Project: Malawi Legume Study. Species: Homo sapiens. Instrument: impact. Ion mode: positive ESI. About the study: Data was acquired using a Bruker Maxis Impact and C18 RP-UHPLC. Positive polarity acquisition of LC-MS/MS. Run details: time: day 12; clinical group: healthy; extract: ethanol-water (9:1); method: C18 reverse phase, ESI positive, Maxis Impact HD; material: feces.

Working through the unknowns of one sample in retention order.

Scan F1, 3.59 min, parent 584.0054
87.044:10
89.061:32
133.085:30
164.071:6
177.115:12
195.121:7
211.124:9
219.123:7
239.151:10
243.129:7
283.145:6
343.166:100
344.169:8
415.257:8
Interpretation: By mass alone: 89.061 C4H9O2+, 87.044 C4H7O2+. Often a marker: 89.061 (polyethylene glycol unit); isomers are possible. Formula: undetermined. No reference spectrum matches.

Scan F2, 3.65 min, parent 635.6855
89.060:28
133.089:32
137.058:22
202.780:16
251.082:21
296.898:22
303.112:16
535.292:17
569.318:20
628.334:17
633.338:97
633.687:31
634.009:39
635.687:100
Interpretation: By mass alone: 89.060 C4H9O2+. Often a marker: 89.060 (polyethylene glycol unit); isomers are possible. Formula: undetermined. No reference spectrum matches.

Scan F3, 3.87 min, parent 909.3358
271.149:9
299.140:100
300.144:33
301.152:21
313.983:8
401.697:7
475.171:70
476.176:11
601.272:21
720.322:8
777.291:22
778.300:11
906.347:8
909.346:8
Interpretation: Mass differences fit C5H8O4 to 777.291. Formula: undetermined. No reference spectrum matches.

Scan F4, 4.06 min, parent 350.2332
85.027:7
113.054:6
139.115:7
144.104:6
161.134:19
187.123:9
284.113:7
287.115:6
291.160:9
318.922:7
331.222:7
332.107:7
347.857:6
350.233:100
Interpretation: Ion formula probably C20H32NO4+.

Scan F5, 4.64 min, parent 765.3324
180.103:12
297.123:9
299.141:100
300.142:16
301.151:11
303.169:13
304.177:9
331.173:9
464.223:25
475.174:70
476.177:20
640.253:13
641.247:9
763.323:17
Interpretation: Likely formula C39H48N4O12 ([M+H]+, ion C39H49N4O12+). Confidence 0.73.
Assigned peaks: 180.103: C10H14NO2+ | 297.123: C17H17N2O3+ | 304.177: C14H26NO6+

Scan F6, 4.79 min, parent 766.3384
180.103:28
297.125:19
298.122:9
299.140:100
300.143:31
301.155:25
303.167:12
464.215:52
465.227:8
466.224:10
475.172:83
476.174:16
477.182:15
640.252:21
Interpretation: Ion formula probably C39H49N4O12+. What was isolated is the M+1 isotope of that ion. Confidence 0.77.

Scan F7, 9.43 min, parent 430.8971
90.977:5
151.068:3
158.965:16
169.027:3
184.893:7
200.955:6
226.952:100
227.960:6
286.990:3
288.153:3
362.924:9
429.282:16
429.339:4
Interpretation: Reads as inorganic or metal-containing ion. Confidence 0.80.
